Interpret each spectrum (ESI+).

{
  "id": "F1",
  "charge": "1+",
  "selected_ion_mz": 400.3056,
  "msms": [[89.0598, 999], [121.0650, 850, "C8H9O+"], [165.0913, 825, "C10H13O2+"], [57.0702, 701, "C4H9+ from *C(C)(C)C"], [271.1542, 670, "C14H23O5+ from *c1ccc(OCCOCCOCCOCCO)cc1"], [133.0860, 522], [316.1603, 376], [209.1176, 206, "C12H17O3+"], [311.2943, 161, "C20H39O2+ loss of C2H3NO3"], [189.0157, 124], [177.1126, 118], [147.0805, 103, "C10H11O+"], [315.1566, 101], [207.7626, 96], [207.7740, 93], [382.4040, 76], [183.1021, 71, "C10H15O3+"], [95.0856, 62, "C7H11+"]]
}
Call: Likely Triton X-45(n=4), CC(C)(C)CC(C)(C)c1ccc(OCCOCCOCCOCCO)cc1 (C22H38O5, [M+NH4]+). Likely class: Benzene and substituted derivatives. (p = 0.77). Retention 19.9 min.
Possible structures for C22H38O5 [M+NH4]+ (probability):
0.77 Triton X-45(n=4), CC(C)(C)CC(C)(C)c1ccc(OCCOCCOCCOCCO)cc1
0.23 not listed

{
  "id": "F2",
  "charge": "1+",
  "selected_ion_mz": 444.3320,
  "msms": [[89.0599, 999], [133.0860, 747], [121.0649, 619, "C8H9O+"], [165.0913, 563, "C10H13O2+"], [57.0701, 475, "C4H9+ from *C(C)(C)C"], [315.1804, 325, "C16H27O6+ from *c1ccc(OCCOCCOCCOCCOCCO)cc1"], [209.1174, 221, "C12H17O3+"], [233.1899, 190, "C16H25O+ from *CCOc1ccc(C(C)(C)CC(C)(C)C)cc1"], [277.2163, 186], [177.1125, 122], [147.0804, 97, "C10H11O+"], [87.0443, 42, "C4H7O2+"], [271.1548, 39], [227.1269, 29], [90.9768, 28], [76.0528, 21], [365.3360, 19], [215.0548, 19]]
}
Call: Likely CC(C)(C)CC(C)(C)c1ccc(OCCOCCOCCOCCOCCO)cc1 (C24H42O6, [M+NH4]+). Likely class: Benzene and substituted derivatives. (p = 0.76). Retention 19.9 min.
Possible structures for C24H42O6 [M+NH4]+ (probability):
0.76 CC(C)(C)CC(C)(C)c1ccc(OCCOCCOCCOCCOCCO)cc1
0.24 not listed

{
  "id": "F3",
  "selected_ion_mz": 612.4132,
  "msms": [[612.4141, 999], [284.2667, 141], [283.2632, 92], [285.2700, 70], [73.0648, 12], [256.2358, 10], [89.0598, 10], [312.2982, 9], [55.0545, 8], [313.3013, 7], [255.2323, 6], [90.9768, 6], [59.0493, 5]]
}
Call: Low-mass fragments fit 89.0598 C4H9O2+, 73.0648 C4H9O+, 55.0545 C4H7+. Retention 20.7 min.

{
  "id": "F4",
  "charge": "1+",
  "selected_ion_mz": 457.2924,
  "msms": [[457.2913, 999, "C26H42NaO5+ (precursor)"], [321.1800, 150], [315.1563, 95, "C17H24NaO4+"], [331.1516, 93, "C17H24NaO5+"], [183.1357, 71, "C9H20NaO2+"], [171.0056, 32], [189.0160, 21, "C8H6NaO4+"], [90.9767, 18], [313.1401, 16, "C17H22NaO4+"], [321.1597, 10], [184.8891, 9], [135.0027, 8], [295.8844, 7], [252.8757, 7], [311.0936, 7], [413.2747, 7], [227.1795, 6, "C17H23+"], [416.1651, 6]]
}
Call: C26H42NaO5+; most likely C26H42O5 as [M+Na]+. No structure assigned. A better scan would help confirm this. (p = 0.79). Retention 20.7 min.

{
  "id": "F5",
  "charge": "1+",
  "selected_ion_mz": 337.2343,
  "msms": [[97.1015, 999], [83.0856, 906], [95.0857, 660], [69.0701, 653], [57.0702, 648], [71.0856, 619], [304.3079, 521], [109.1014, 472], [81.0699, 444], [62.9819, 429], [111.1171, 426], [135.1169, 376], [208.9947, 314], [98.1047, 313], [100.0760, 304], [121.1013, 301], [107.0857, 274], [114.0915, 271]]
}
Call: Low-mass fragments fit 135.1169 C10H15+, 121.1013 C9H13+, 114.0915 C6H12NO+, 111.1171 C8H15+, 109.1014 C8H13+, 107.0857 C8H11+, 100.0760 C5H10NO+, 97.1015 C7H13+, 95.0857 C7H11+, 83.0856 C6H11+, 81.0699 C6H9+, 71.0856 C5H11+, 69.0701 C5H9+, 57.0702 C4H9+. Retention 21.1 min.

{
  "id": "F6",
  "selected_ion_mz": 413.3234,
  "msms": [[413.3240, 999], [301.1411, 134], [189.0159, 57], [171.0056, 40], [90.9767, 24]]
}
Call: Best ion formula, uncertain: C22H46NaO5+. Another ion of the same compound would help confirm this. Retention 21.5 min.

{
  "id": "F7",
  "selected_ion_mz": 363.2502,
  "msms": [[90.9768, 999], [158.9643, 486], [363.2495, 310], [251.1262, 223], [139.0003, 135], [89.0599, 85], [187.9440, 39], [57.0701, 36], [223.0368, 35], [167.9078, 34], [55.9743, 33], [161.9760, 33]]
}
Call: The ion is C20H36NaO4+. Retention 21.5 min.

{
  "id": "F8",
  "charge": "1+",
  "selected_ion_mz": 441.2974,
  "msms": [[441.2964, 999, "C26H42NaO4+ (precursor)"], [315.1570, 146, "C17H24NaO4+"], [90.9767, 81], [89.0598, 48], [171.0053, 43], [71.0855, 37, "C5H11+"], [363.1833, 35], [420.8613, 33], [204.9570, 30], [325.7018, 30], [433.3578, 29], [119.0513, 29]]
}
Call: [M+Na]+ of C26H42O4; a weak lead is Diisononyl phthalate, CC(C)CCCCCCOC(=O)c1ccccc1C(=O)OCCCCCCC(C)C or something close to it. Likely class: Benzene and substituted derivatives. (p = 0.53). Retention 22.5 min.
Possible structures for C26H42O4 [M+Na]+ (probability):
0.53 Diisononyl phthalate, CC(C)CCCCCCOC(=O)c1ccccc1C(=O)OCCCCCCC(C)C
0.04 Bis(3,5,5-trimethylhexyl) phthalate, CC(CCOC(=O)c1ccccc1C(=O)OCCC(C)CC(C)(C)C)CC(C)(C)C
0.43 not listed

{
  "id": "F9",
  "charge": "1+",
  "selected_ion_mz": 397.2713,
  "msms": [[109.0649, 999, "C7H9O+"], [95.0857, 975, "C7H11+"], [397.2682, 968, "C24H38NaO3+ (precursor)"], [97.0651, 913, "C6H9O+"], [62.9819, 876], [135.0464, 761], [104.8910, 757]]
}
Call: [M+Na]+ of C24H38O3; a weak lead is CCCCCCC=CCCCCCCCCCC1=CC(=O)C=C(OC)C1=O or something close to it. (p = 0.65). Retention 22.6 min.
Possible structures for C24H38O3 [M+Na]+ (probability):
0.65 CCCCCCC=CCCCCCCCCCC1=CC(=O)C=C(OC)C1=O
0.35 not listed

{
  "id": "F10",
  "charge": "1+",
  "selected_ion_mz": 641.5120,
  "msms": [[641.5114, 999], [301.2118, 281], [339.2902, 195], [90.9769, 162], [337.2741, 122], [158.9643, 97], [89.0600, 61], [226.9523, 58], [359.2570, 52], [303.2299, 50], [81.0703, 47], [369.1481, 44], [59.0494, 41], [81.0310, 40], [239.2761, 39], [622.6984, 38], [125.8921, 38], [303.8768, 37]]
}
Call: Low-mass fragments fit 89.0600 C4H9O2+, 81.0703 C6H9+, 59.0494 C3H7O+. Retention 22.7 min.

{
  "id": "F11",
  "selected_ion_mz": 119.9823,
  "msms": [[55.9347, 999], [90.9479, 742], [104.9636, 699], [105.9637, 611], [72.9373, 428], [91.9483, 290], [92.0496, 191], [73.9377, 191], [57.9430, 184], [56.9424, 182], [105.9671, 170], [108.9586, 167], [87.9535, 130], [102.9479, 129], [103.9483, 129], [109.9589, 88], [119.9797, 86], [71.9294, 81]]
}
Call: Reads as inorganic or metal-containing ion. (p = 0.65). Retention 25.4 min.

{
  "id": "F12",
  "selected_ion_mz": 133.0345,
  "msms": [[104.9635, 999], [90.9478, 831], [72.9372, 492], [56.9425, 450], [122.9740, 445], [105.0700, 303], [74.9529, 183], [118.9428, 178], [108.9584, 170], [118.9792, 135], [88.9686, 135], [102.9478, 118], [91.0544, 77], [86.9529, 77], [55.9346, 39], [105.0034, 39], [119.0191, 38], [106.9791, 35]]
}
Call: Not annotated. Retention 25.7 min.

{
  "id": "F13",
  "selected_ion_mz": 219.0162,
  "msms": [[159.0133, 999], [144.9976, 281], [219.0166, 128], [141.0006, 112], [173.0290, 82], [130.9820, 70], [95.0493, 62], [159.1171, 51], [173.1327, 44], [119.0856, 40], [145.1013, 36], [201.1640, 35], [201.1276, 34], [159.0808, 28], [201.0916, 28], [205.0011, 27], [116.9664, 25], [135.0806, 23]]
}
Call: No annotation. Retention 26.3 min.

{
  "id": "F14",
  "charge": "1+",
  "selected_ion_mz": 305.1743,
  "msms": [[213.1273, 999, "C15H17O+ loss of C3H8O3"], [157.1014, 670, "C12H13+"], [241.1227, 551, "C16H17O2+ loss of C2H8O2"], [69.0337, 356, "C4H5O+"], [143.0858, 321, "C11H11+"], [185.1325, 319, "C14H17+"], [258.9011, 315], [199.1116, 280, "C14H15O+"], [305.1737, 251, "C18H25O4+ (precursor)"], [227.1069, 233, "C15H15O2+ loss of C3H10O2"], [230.9070, 114], [135.0800, 86, "C9H11O+"], [105.0700, 84, "C8H9+"], [260.8724, 84], [169.1008, 81, "C13H13+"], [121.1010, 80, "C9H13+"], [287.1644, 79, "C18H23O3+ loss of H2O"], [231.9624, 77]]
}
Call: The ion is C18H25O4+. A better scan would help confirm this. (p = 0.94). Retention 26.4 min.

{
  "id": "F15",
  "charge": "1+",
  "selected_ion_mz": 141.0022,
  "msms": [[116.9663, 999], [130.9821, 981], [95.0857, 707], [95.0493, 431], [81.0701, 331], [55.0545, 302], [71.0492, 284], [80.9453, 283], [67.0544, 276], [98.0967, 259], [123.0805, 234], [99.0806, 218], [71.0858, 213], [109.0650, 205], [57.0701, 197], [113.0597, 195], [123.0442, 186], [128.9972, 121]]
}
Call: Not annotated. Retention 27.7 min.

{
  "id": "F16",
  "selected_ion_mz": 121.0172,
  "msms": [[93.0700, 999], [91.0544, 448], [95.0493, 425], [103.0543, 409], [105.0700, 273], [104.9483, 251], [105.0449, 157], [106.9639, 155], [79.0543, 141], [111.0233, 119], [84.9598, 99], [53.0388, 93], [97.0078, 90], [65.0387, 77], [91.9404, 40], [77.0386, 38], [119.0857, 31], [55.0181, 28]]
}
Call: No confident match or formula. Retention 28.0 min.

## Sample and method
Acquired on: Q Exactive HF
Extract: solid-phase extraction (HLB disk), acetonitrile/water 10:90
Method: LC-HRMS Q Exactive HF, positive mode
Setting: river, Luxembourg monitoring
Material: river surface water
Project: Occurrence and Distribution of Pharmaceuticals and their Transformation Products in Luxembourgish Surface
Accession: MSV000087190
